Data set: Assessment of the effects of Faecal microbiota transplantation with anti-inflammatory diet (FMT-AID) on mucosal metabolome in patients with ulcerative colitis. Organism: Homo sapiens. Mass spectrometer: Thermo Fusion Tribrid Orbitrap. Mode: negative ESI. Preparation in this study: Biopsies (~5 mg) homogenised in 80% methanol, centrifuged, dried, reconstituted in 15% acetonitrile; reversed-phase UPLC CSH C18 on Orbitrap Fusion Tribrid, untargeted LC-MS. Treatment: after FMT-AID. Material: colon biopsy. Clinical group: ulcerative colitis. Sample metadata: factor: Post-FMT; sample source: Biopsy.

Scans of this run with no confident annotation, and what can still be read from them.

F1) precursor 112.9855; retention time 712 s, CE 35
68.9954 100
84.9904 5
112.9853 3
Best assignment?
Likely Trifluoroacetic acid, O=C(O)C(F)(F)F (C2HF3O2, [M-H]-). Class: Carboxylic acids and derivatives.
Fragment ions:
  68.9954 CF3- (CO2 lost)
  84.9904 CF3O- (CO lost)
  112.9853 precursor
Possible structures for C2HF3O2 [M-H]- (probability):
  Trifluoroacetic acid, O=C(O)C(F)(F)F, p=0.77
  other, p=0.23

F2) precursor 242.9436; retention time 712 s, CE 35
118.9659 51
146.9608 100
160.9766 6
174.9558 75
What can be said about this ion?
Reads as inorganic or metal-containing ion.

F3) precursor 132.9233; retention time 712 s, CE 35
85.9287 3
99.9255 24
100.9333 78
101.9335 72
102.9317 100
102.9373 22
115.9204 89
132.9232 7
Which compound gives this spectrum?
Reads as inorganic or metal-containing ion.

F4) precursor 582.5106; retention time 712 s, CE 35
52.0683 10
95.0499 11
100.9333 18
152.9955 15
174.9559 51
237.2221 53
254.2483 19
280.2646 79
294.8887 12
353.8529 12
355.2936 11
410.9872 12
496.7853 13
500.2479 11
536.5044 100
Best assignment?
The ion is C35H68NO5-. This scan alone may not settle the call.
Fragment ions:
  95.0499 C6H7O-
  237.2221 C16H29O-
  254.2483 C16H32NO-
  280.2646 C18H34NO-
  536.5044 C34H66NO3- (CH2O2 lost)

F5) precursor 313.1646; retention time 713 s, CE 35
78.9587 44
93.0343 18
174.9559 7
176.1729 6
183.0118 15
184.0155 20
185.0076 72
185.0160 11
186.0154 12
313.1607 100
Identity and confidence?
Best ion formula, uncertain: C17H27O3S-. The selected precursor is its M+2 isotope peak.

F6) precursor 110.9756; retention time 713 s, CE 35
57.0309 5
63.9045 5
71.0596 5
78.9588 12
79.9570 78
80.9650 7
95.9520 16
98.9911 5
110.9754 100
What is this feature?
Likely Methyl bisulfate, COS(=O)(=O)O (CH4O4S, [M-H]-). Class: Organic sulfuric acids and derivatives. The spectrum may be mixed.
Fragment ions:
  80.9650 HO3S- (CH2O lost)
  110.9754 precursor
Possible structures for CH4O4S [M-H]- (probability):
  Methyl bisulfate, COS(=O)(=O)O, p=0.80
  other, p=0.20

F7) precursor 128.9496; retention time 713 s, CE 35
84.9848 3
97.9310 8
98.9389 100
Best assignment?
Reads as inorganic or metal-containing ion.

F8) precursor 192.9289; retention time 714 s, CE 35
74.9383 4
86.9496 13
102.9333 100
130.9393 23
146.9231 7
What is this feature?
Reads as inorganic or metal-containing ion.
